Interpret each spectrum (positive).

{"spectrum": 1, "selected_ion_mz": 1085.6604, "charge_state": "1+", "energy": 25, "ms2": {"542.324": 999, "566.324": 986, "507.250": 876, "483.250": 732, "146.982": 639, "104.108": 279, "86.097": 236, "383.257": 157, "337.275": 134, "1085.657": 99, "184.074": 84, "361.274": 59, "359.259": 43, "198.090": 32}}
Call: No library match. No confident formula. Fragments with one fitting formula: 104.108 C5H14NO+, 86.097 C5H12N+. Possible markers: 104.108 (choline). Eluted at 1.6 min.

{"spectrum": 2, "selected_ion_mz": 444.3336, "charge_state": "1+", "energy": 25, "ms2": {"315.181": 999, "133.087": 440, "89.061": 355, "165.091": [336, "C10H13O2+"], "427.307": 268, "121.066": [247, "C8H9O+"], "209.118": [190, "C12H17O3+"], "277.217": 175, "177.113": 99, "233.191": [94, "C16H25O+"], "227.129": [54, "C12H19O4+"], "147.081": 39, "271.155": 29, "321.243": 24}}
Call: The ion is C24H46NO6+. (p = 1.00). Eluted at 1.6 min.

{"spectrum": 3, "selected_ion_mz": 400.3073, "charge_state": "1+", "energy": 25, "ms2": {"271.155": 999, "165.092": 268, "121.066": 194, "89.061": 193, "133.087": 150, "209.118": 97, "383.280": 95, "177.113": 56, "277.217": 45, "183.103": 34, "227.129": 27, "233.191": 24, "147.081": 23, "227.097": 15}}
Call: The ion is C22H42NO5+. Eluted at 1.6 min.

{"spectrum": 4, "selected_ion_mz": 341.3176, "energy": 25, "ms2": {"299.258": 999, "279.233": 703, "296.259": 683, "261.222": 501, "95.086": [475, "C7H11+"], "123.118": [413, "C9H15+"], "278.248": 412, "97.102": [399, "C7H13+"], "109.102": [397, "C8H13+"], "263.238": [371, "C18H31O+ loss of C2H10N2O"], "83.086": [352, "C6H11+"], "81.071": [343, "C6H9+"], "245.228": [328, "C18H29+ loss of C2H12N2O2"], "281.249": [265, "C18H33O2+ loss of C2H8N2"]}}
Call: Best ion formula, uncertain: C20H41N2O2+. The call may need more than this one scan. (p = 0.73). Eluted at 1.6 min.
Candidates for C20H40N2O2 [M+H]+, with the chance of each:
  0.10 CCCCCCCCCCCCCCCC(=O)NCCCC(N)=O (in silico)
  0.90 something else

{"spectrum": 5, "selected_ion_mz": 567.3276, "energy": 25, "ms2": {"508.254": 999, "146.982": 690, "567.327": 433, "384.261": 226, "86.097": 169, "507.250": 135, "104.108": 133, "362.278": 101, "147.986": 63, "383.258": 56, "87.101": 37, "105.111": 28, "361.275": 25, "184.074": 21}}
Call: The ion is C28H50NNaO7P+. The selected precursor is its M+1 isotope peak. Eluted at 1.7 min.

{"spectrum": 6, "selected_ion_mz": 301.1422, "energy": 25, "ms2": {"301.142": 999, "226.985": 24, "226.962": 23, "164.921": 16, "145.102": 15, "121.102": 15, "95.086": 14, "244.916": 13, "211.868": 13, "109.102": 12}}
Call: The ion is C16H22NaO4+. This ion alone may not settle the call. Eluted at 1.5 min.

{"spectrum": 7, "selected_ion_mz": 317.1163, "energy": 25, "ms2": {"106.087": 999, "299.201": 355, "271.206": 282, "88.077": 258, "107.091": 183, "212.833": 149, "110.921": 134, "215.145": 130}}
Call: The ion is C16H22KO4+. This ion alone may not settle the call. Eluted at 1.5 min.

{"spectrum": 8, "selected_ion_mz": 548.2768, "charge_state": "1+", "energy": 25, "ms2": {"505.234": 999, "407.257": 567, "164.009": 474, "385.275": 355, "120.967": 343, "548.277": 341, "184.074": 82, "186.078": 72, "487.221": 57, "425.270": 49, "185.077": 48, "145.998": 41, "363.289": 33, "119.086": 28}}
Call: The ion is C27H44NNaO7P+. Eluted at 1.6 min.

{"spectrum": 9, "selected_ion_mz": 582.2980, "charge_state": "1+", "energy": 25, "ms2": {"523.224": [999, "C25H41KO7P+ loss of C3H9N"], "162.956": [784, "C2H5KO4P+"], "582.297": [475, "C28H50KNO7P+ (precursor)"], "86.097": [380, "C5H12N+"], "104.108": [65, "C5H14NO+"], "361.276": [41, "C23H37O3+"], "399.233": 24, "523.293": 23, "184.075": 14, "229.871": 13}}
Call: Ion C28H50KNO7P+, likely [M+K]+ of C28H50NO7P; structure open. (p = 0.74). Eluted at 1.6 min.

{"spectrum": 10, "selected_ion_mz": 296.2595, "charge_state": "1+", "energy": 25, "ms2": {"279.233": 999, "261.222": 717, "95.086": [446, "C7H11+"], "81.071": [425, "C6H9+"], "109.102": [385, "C8H13+ loss of C10H21NO2"], "243.212": [332, "C18H27+ loss of 2 H2O + NH3"], "296.260": [305, "C18H34NO2+ (precursor)"], "135.118": [278, "C10H15+ loss of C8H19NO2"], "123.118": [268, "C9H15+ loss of C9H19NO2"], "121.102": 210, "233.227": [175, "C17H29+ loss of CH5NO2"], "141.128": [173, "C9H17O+ loss of C9H17NO"], "149.133": [168, "C11H17+ loss of C7H17NO2"], "278.249": 167}}
Call: The ion is C18H34NO2+. (p = 0.98). Eluted at 1.6 min.

{"spectrum": 11, "selected_ion_mz": 1109.6596, "charge_state": "1+", "energy": 25, "ms2": {"566.324": 999, "507.250": 944, "146.982": [597, "C2H5NaO4P+"], "531.250": 397, "590.323": 386, "542.324": 385, "104.108": [314, "C5H14NO+"], "483.250": 278, "86.097": [226, "C5H12N+"], "383.257": [200, "C20H35N2O5+"], "407.258": 92, "1109.656": [86, "C56H100N2NaO14P2+ (precursor)"], "361.275": 63, "337.274": 58}}
Call: Best ion formula, uncertain: C56H100N2NaO14P2+. (p = 0.83). Eluted at 1.6 min.

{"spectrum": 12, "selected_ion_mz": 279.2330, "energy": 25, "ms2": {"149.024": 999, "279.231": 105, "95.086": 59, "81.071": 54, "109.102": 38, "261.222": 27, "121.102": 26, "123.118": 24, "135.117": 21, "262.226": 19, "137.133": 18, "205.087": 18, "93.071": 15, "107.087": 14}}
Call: The ion is C18H31O2+. Some main peaks are unassigned, so the spectrum may be mixed. The spectrum may be mixed. Eluted at 1.6 min.

{"spectrum": 13, "selected_ion_mz": 546.2850, "energy": 25, "ms2": {"184.074": [999, "C5H15NO4P+"], "185.078": 383, "186.079": 246, "361.275": 148, "86.097": 39, "528.336": 20, "203.180": 17, "104.108": 16, "125.001": 16, "119.086": 15, "95.086": 13, "93.071": 12, "129.055": 12, "269.227": 12}}
Call: A weak lead: LPS 20:4, C26H44NO9P, [M+H]+. (p = 0.67). Eluted at 1.5 min.

{"spectrum": 14, "selected_ion_mz": 279.1602, "energy": 25, "ms2": {"149.024": [999, "C8H5O3+ loss of C8H18O"], "95.086": [69, "C7H11+ loss of C9H12O4"], "81.071": [56, "C6H9+ loss of C10H14O4"], "109.102": [43, "C8H13+ loss of C8H10O4"], "123.117": 31, "261.221": 27, "121.102": 26, "135.118": 22, "262.225": 22, "205.086": 19, "93.071": 17, "243.211": 17, "107.086": 16, "137.133": 16}}
Call: Ion C16H23O4+, likely [M+H]+ of C16H22O4; structure open. (p = 0.97). Eluted at 1.6 min.
Candidates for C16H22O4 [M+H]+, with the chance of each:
  0.30 Dibutyl phthalate, CCCCOC(=O)c1ccccc1C(=O)OCCCC
  0.07 Diisobutyl phthalate, CC(C)COC(=O)c1ccccc1C(=O)OCC(C)C
  0.05 MEHP, CCCCC(CC)COC(=O)c1ccccc1C(=O)O
  0.58 something else

{"spectrum": 15, "selected_ion_mz": 1061.6617, "charge_state": "1+", "energy": 25, "ms2": {"542.324": 999, "483.250": 765, "146.982": [365, "C2H5NaO4P+"], "104.108": [238, "C5H14NO+"], "86.097": [141, "C5H12N+"], "184.074": 139, "337.275": [113, "C19H38NaO3+"], "1061.656": [68, "C52H100N2NaO14P2+ (precursor)"], "359.256": [44, "C18H35N2O5+"], "457.234": 27, "508.254": 26, "507.251": 23, "458.240": 20, "198.090": 19}}
Call: Best ion formula, uncertain: C52H100N2NaO14P2+. (p = 0.57). Eluted at 1.7 min.

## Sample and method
Instrument: Thermo Q Exactive Plus Orbitrap
Run type: pooled QC
Method: positive mode, reversed phase C18
Run details: chromatography: Reversed phase; ACQUITY UPLC CSH C18 (100 x 2.1mm,1.7um); material: Liver
Data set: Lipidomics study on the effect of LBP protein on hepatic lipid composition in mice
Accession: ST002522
